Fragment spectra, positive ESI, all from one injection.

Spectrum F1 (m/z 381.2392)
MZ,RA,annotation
83.0881,0.05,
97.1017,0.04,C7H13+
113.0001,0.21,CH6O4P+
125.1302,0.04,
137.1328,0.05,C10H17+
159.1192,0.06,
169.0257,1.00,C4H10O5P+
187.0464,0.04,
193.1895,0.09,
242.2288,0.03,
251.2431,0.05,
269.2111,0.03,
269.2466,0.07,C17H33O2+
381.2425,0.31,C18H38O6P+ (precursor)
Result: Best ion formula, uncertain: C18H38O6P+. A better scan would help confirm this. Confidence 0.62. Retention 451 s.

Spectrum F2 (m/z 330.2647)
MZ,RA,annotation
76.0398,0.62,C2H6NO2+
81.0701,0.04,C6H9+
83.0879,0.06,
97.1027,0.05,
121.1022,0.07,C9H13+
219.2098,0.11,C16H27+
237.2200,0.16,C16H29O+
257.1554,0.05,
279.2351,0.06,
310.3117,0.12,
312.2542,1.00,C18H34NO3+
312.3233,0.05,
313.2580,0.17,
330.2641,0.84,C18H36NO4+ (precursor)
Result: [M+H]+ of C18H35NO4; probably 3-hydroxyhexadecanoyl glycine, CCCCCCCCCCCCCC(O)CC(=O)NCC(=O)O or a near isomer. Class: Carboxylic acids and derivatives. Confidence 0.79. Retention 452 s.
Candidates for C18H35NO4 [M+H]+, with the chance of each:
  3-hydroxyhexadecanoyl glycine, CCCCCCCCCCCCCC(O)CC(=O)NCC(=O)O 0.79
  none of these 0.21

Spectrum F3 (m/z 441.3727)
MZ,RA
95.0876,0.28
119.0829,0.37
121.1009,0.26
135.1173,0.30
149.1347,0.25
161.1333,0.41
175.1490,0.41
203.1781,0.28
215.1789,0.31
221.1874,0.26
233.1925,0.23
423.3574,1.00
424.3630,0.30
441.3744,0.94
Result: The ion is C30H49O2+. Retention 454 s.

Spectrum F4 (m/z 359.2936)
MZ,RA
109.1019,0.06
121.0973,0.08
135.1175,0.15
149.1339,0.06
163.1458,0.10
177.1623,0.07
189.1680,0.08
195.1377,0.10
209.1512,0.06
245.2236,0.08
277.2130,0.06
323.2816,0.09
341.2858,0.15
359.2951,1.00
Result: The ion is C24H39O2+. Retention 456 s.

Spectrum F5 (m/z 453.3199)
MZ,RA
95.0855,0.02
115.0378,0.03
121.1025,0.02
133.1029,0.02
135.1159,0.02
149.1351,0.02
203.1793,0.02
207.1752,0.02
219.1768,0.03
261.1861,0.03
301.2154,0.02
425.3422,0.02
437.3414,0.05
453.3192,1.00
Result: Best ion formula, uncertain: C24H46NaO6+. This spectrum alone may not be enough to confirm it. Retention 458 s.

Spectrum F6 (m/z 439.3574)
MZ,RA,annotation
81.0693,0.08,C6H9+
95.0846,0.13,C7H11+
109.1034,0.13,
133.0985,0.10,
149.1334,0.10,C11H17+
159.1193,0.11,
161.1323,0.13,C12H17+
163.1494,0.10,C12H19+
173.1351,0.09,
201.1635,0.13,C15H21+
215.1815,0.09,C16H23+
421.3522,0.15,
437.3417,0.51,
439.3564,1.00,C30H47O2+ (precursor)
Result: The ion is C30H47O2+. Confidence 0.99. Retention 459 s.

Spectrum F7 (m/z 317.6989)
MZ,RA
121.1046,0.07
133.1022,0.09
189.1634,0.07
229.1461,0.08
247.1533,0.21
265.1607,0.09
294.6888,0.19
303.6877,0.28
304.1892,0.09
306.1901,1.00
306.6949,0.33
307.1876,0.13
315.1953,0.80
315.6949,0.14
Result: Not annotated. Retention 462 s.

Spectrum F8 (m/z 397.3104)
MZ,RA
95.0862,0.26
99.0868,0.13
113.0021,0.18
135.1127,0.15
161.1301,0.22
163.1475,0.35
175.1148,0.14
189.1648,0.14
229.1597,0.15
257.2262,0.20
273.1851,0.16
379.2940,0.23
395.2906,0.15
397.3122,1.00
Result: Best ion formula, uncertain: C27H41O2+. Possibly formed in the source. Retention 462 s.

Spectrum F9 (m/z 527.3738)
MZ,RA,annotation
95.0847,0.07,C7H11+
118.0877,0.07,
124.0384,0.07,
126.0250,0.08,
135.1161,0.09,C10H15+
145.0833,0.09,
145.1054,0.10,
189.1684,0.10,
201.1595,0.08,
203.1763,0.10,
229.1928,0.07,
255.2099,0.07,C19H27+
423.3614,1.00,C30H47O+
424.3670,0.32,
Result: Best ion formula, uncertain: C33H51O5+. Confidence 0.77. Retention 465 s.

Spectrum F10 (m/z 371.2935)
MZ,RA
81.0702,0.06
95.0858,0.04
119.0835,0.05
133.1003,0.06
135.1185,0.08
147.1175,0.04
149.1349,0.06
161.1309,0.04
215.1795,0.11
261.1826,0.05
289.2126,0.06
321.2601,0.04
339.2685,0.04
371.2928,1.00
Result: Tentatively Methyl Deoxycholate, COC(=O)CCC(C)C1CCC2C3CCC4CC(O)CCC4(C)C3CC(O)C12C or a related isomer (C25H42O4, [M+H-2H2O]+). Retention 466 s.

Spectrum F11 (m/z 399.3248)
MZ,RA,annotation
123.1173,0.12,C9H15+
133.0997,0.12,
135.1162,0.29,C10H15+
147.1166,0.11,C11H15+
149.1325,0.18,C11H17+
161.1338,0.12,C12H17+
163.1464,0.13,
189.1642,0.12,C14H21+
195.1364,0.10,
323.2746,0.32,C24H35+
341.2817,0.16,
359.2935,0.78,C24H39O2+
360.2981,0.23,
399.3257,1.00,C27H43O2+ (precursor)
Result: A weak lead: FA 27:6, C27H42O2, [M+H]+. A better scan would help confirm this. Confidence 0.54. Retention 466 s.

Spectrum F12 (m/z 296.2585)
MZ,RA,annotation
81.0689,0.03,
110.0604,0.04,
154.0432,0.03,
154.9406,0.05,
166.1210,0.02,
194.1489,0.02,
250.2557,0.05,
263.1293,0.06,
263.1547,0.03,
265.1427,0.05,
278.2478,1.00,C18H32NO+
279.2500,0.12,
294.2387,0.07,
296.2585,0.46,C18H34NO2+ (precursor)
Result: Best ion formula, uncertain: C18H34NO2+. Confidence 0.53. Retention 469 s.

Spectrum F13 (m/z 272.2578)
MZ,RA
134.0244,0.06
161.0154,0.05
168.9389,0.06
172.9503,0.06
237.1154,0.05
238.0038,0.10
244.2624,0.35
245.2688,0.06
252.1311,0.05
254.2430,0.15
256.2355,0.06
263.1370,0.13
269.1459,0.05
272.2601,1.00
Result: Best ion formula, uncertain: C16H34NO2+. Retention 470 s.

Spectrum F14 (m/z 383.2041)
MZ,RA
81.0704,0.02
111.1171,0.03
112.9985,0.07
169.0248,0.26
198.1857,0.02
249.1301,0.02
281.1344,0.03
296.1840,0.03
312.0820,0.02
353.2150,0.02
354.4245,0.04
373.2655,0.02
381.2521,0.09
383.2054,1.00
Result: Best ion formula, uncertain: C18H32NaO7+. Retention 470 s.

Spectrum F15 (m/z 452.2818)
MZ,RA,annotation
81.0694,0.24,C6H9+
109.1009,0.26,C8H13+
120.0109,0.14,C3H6NO2S+
135.1160,0.20,C10H15+
137.1348,0.17,
138.0212,0.33,C3H8NO3S+
149.1317,0.19,C11H17+
162.0226,0.72,C5H8NO3S+
175.1370,0.10,C12H17N+•
180.0317,1.00,C5H10NO4S+
181.0333,0.17,
187.1502,0.10,
407.3343,0.11,
450.3629,0.11,
Result: Best ion formula, uncertain: C25H42NO4S+. A better scan would help confirm this. Confidence 0.78. Retention 470 s.
Candidates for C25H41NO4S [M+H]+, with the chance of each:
  CC(=O)NC(CS(=O)CC=C(C)CCC=C(C)CCC=C(C)CCC=C(C)C)C(=O)O 0.10
  none of these 0.90

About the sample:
Organism or sample type: Mus musculus
Acquired on: maXis
Study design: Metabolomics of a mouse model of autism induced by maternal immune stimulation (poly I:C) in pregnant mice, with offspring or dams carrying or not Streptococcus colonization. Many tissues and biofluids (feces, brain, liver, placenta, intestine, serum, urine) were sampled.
Sample: material: cecum; treatment: poly I:C, Streptococcus
Study: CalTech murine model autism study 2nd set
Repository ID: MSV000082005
